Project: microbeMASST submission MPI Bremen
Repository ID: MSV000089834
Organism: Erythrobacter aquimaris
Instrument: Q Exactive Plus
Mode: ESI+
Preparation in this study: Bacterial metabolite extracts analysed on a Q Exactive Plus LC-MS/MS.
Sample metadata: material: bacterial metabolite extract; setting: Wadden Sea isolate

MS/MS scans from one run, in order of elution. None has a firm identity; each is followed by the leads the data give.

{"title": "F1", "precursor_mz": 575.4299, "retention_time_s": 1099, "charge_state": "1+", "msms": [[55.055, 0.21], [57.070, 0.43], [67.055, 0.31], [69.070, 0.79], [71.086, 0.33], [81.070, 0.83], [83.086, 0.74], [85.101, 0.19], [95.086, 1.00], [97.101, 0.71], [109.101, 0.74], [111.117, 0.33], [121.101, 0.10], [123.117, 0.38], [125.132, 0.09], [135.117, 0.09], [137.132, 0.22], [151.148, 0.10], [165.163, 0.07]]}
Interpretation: Tentative composition C32H63O6S+. This ion alone may not settle the call. Confidence 0.65.
Peaks: 165.163 = C12H21+; 151.148 = C11H19+; 137.132 = C10H17+; 135.117 = C10H15+; 125.132 = C9H17+; 123.117 = C9H15+; 121.101 = C9H13+; 111.117 = C8H15+; 109.101 = C8H13+; 97.101 = C7H13+; 95.086 = C7H11+; 85.101 = C6H13+; 83.086 = C6H11+; 81.070 = C6H9+; 71.086 = C5H11+; 69.070 = C5H9+; 67.055 = C5H7+; 57.070 = C4H9+; 55.055 = C4H7+

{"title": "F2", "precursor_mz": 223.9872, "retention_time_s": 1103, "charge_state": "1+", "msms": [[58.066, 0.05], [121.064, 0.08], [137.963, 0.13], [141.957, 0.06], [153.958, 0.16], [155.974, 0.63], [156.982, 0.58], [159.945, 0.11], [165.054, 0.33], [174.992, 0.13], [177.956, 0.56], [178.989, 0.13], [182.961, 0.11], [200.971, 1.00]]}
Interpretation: Reads as inorganic or metal-containing ion. Confidence 0.80.

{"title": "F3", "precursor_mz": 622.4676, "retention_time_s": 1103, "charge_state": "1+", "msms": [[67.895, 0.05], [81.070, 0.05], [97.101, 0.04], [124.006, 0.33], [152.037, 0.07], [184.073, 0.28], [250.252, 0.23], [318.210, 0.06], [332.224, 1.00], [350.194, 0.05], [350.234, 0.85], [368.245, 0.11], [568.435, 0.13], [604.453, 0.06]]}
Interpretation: Tentative composition C33H68NO7S+. This ion alone may not settle the call. Confidence 0.60.
Peaks: 368.245 = C17H38NO5S+; 350.234 = C17H36NO4S+; 332.224 = C17H34NO3S+; 318.210 = C16H32NO3S+; 250.252 = C17H32N+; 184.073 = C9H12O4+•; 152.037 = C4H10NO3S+; 124.006 = C2H6NO3S+; 97.101 = C7H13+; 81.070 = C6H9+

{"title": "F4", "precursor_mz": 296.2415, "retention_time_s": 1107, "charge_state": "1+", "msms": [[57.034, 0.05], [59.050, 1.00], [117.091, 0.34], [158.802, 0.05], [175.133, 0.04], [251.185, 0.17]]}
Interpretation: Ion C14H34NO5+, likely [M+NH4]+ of C14H30O5; structure open. Confidence 0.71.
Peaks: 251.185 = C12H27O5+ (loss of C2H7N); 117.091 = C6H13O2+ (loss of C8H21NO3); 59.050 = C3H7O+; 57.034 = C3H5O+
Ranked candidates for C14H30O5 [M+NH4]+: CCOCC(C)OCC(C)OCC(C)OCC(C)O (0.27); 2-[2-[2-(2-ethoxypropoxy)propoxy]propoxy]propan-1-ol, CCOC(C)COC(C)COC(C)COC(C)CO (0.08); CCOCCCOCCCOCCCOCCCO (in silico) (0.03); not listed (0.62)

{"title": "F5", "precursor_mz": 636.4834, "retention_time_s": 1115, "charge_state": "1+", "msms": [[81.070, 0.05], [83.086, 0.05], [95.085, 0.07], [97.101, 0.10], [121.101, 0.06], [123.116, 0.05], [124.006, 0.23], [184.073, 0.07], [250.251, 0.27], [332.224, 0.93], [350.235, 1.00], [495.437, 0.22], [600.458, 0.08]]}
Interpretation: Tentative composition C34H70NO7S+. Confidence 0.55.
Peaks: 350.235 = C17H36NO4S+; 332.224 = C17H34NO3S+; 250.251 = C17H32N+; 124.006 = C2H6NO3S+; 123.116 = C9H15+; 121.101 = C9H13+; 97.101 = C7H13+; 95.085 = C7H11+; 83.086 = C6H11+; 81.070 = C6H9+

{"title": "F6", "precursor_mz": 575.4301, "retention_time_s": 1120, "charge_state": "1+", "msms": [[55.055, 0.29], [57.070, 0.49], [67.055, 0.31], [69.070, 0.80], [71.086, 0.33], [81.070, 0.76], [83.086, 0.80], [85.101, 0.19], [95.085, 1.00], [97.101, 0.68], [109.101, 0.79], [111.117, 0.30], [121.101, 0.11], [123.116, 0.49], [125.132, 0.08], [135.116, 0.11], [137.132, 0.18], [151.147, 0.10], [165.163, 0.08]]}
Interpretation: Tentative composition C32H63O6S+. This ion alone may not settle the call. Confidence 0.64.
Peaks: 165.163 = C12H21+; 151.147 = C11H19+; 137.132 = C10H17+; 135.116 = C10H15+; 125.132 = C9H17+; 123.116 = C9H15+; 121.101 = C9H13+; 111.117 = C8H15+; 109.101 = C8H13+; 97.101 = C7H13+; 95.085 = C7H11+; 85.101 = C6H13+; 83.086 = C6H11+; 81.070 = C6H9+; 71.086 = C5H11+; 69.070 = C5H9+; 67.055 = C5H7+; 57.070 = C4H9+; 55.055 = C4H7+

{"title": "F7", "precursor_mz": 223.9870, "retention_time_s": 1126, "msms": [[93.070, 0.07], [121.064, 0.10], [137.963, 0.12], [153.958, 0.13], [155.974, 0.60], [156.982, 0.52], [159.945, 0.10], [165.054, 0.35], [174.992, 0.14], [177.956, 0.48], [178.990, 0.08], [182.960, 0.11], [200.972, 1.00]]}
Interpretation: Reads as inorganic or metal-containing ion. Confidence 0.80.

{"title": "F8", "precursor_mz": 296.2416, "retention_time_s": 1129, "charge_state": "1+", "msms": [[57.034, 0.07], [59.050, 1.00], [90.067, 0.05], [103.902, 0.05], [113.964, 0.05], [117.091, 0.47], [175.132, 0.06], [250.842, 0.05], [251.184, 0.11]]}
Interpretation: Ion C14H34NO5+, likely [M+NH4]+ of C14H30O5; structure open. Confidence 0.71.
Peaks: 251.184 = C12H27O5+ (loss of C2H7N); 117.091 = C6H13O2+ (loss of C8H21NO3); 59.050 = C3H7O+; 57.034 = C3H5O+
Ranked candidates for C14H30O5 [M+NH4]+: CCOCC(C)OCC(C)OCC(C)OCC(C)O (0.27); 2-[2-[2-(2-ethoxypropoxy)propoxy]propoxy]propan-1-ol, CCOC(C)COC(C)COC(C)COC(C)CO (0.08); CCOCCCOCCCOCCCOCCCO (in silico) (0.03); not listed (0.62)

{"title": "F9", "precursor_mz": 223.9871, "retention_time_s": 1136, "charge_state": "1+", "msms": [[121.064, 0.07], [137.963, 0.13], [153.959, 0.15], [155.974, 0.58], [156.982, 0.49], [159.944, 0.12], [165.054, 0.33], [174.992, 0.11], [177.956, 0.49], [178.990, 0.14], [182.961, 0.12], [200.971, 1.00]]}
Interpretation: Reads as inorganic or metal-containing ion. Confidence 0.80.

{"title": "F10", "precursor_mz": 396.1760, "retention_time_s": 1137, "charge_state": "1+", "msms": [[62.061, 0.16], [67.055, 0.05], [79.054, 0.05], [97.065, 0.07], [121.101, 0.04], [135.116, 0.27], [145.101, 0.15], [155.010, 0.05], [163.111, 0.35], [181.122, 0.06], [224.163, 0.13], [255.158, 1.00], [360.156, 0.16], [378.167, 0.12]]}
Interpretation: Losses from the precursor: H2O to 378.167, 2 H2O to 360.156, C2H8NO4P to 255.158. Ranked ion formulas (unconfirmed): C16H31NO8P+ (88% of fragment height); C21H27NNaO5+ (88% of fragment height). The first would be C16H30NO8P as [M+H]+. If C16H31NO8P+: assigned ions: 378.167 C16H29NO7P+, 360.156 C16H27NO6P+, 255.158 C14H23O4+, 224.163 C13H22NO2+, 181.122 C11H17O2+, 163.111 C11H15O+, 155.010 C3H8O5P+, 145.101 C11H13+, 135.116 C10H15+, 121.101 C9H13+, 97.065 C6H9O+, 79.054 C6H7+, 67.055 C5H7+, 62.061 C2H8NO+.

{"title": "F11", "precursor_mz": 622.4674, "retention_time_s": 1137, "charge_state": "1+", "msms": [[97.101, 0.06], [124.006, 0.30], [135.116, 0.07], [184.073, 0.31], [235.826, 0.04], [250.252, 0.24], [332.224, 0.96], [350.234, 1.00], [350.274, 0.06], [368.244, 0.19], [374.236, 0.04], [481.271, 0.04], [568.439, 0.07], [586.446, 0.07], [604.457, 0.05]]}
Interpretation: Low-mass fragments fit 97.101 C7H13+. Ranked ion formulas (unconfirmed): C33H68NO7S+ (71% of fragment height).

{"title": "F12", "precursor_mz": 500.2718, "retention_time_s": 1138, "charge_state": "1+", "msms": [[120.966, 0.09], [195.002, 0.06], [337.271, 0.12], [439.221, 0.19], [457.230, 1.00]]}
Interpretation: A weak lead: LPE 18:2, C23H44NO7P, [M+Na]+. Confidence 0.53.
Peaks: 457.230 = C21H39NaO7P+ (loss of C2H5N); 439.221 = C21H37NaO6P+ (loss of C2H7NO); 337.271 = C19H38NaO3+ (loss of C4H6NO4P); 195.002 = C3H9NaO6P+

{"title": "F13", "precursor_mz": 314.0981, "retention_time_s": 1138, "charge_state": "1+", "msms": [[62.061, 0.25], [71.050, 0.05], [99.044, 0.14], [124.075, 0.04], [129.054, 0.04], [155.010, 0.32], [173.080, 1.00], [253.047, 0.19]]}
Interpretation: Ion C10H21NO8P+, likely [M+H]+ of C10H20NO8P; structure open. Likely class: Glycerophospholipids. Confidence 0.72.
Peaks: 253.047 = C8H14O7P+ (loss of C2H7NO); 173.080 = C8H13O4+ (loss of C2H8NO4P); 155.010 = C3H8O5P+ (loss of C7H13NO3); 129.054 = C6H9O3+ (loss of C4H12NO5P); 124.075 = C7H10NO+ (loss of C3H11O7P); 99.044 = C5H7O2+; 71.050 = C4H7O+; 62.061 = C2H8NO+
Ranked candidates for C10H20NO8P [M+H]+: NCCOP(=O)(O)OCC(CO)OC(=O)CCCC=O (in silico) (0.07); NCCOP(=O)(O)OCC(O)COC(=O)CCCC=O (in silico) (0.04); not listed (0.89)

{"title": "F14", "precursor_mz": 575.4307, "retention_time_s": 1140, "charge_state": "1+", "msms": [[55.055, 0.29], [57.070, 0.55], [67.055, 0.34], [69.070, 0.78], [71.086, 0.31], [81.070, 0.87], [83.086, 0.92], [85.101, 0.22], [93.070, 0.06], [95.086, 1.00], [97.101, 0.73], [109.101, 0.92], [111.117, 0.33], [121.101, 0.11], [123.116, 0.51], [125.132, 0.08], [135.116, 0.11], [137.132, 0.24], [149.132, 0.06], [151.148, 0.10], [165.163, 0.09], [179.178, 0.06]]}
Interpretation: Tentative composition C32H63O6S+. This ion alone may not settle the call. Confidence 0.84.
Peaks: 179.178 = C13H23+; 165.163 = C12H21+; 151.148 = C11H19+; 149.132 = C11H17+; 137.132 = C10H17+; 135.116 = C10H15+; 125.132 = C9H17+; 123.116 = C9H15+; 121.101 = C9H13+; 111.117 = C8H15+; 109.101 = C8H13+; 97.101 = C7H13+; 95.086 = C7H11+; 93.070 = C7H9+; 85.101 = C6H13+; 83.086 = C6H11+; 81.070 = C6H9+; 71.086 = C5H11+; 69.070 = C5H9+; 67.055 = C5H7+; 57.070 = C4H9+; 55.055 = C4H7+

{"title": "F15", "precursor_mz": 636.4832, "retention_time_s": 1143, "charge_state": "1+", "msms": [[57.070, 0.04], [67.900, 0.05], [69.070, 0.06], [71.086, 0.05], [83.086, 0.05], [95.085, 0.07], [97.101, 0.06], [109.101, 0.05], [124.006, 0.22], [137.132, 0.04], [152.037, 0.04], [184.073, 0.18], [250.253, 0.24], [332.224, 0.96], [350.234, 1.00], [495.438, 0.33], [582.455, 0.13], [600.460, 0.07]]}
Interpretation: Tentative composition C34H70NO7S+. Confidence 0.55.
Peaks: 582.455 = C34H64NO4S+ (loss of 3 H2O); 495.438 = C31H59O4+ (loss of C3H11NO3S); 350.234 = C17H36NO4S+; 332.224 = C17H34NO3S+; 250.253 = C17H32N+; 184.073 = C9H12O4+•; 152.037 = C4H10NO3S+; 137.132 = C10H17+; 124.006 = C2H6NO3S+; 109.101 = C8H13+; 97.101 = C7H13+; 95.085 = C7H11+; 83.086 = C6H11+; 71.086 = C5H11+; 69.070 = C5H9+; 57.070 = C4H9+

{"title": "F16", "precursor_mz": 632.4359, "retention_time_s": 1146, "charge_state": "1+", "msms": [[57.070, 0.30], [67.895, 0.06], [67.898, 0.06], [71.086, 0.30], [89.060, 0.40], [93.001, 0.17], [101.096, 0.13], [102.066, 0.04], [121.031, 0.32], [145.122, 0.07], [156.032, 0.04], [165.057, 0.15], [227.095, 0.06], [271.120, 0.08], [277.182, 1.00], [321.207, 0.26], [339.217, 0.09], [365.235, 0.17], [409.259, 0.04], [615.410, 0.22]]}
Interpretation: Tentative composition C30H66NO10S+. Confidence 0.83.
Peaks: 615.410 = C30H63O10S+ (loss of NH3); 339.217 = C19H31O5+; 321.207 = C16H33O4S+; 227.095 = C8H19O5S+; 165.057 = C6H13O3S+; 156.032 = C3H10NO4S+; 145.122 = C8H17O2+; 121.031 = C4H9O2S+; 101.096 = C6H13O+; 93.001 = C2H5O2S+; 89.060 = C4H9O2+; 71.086 = C5H11+; 57.070 = C4H9+
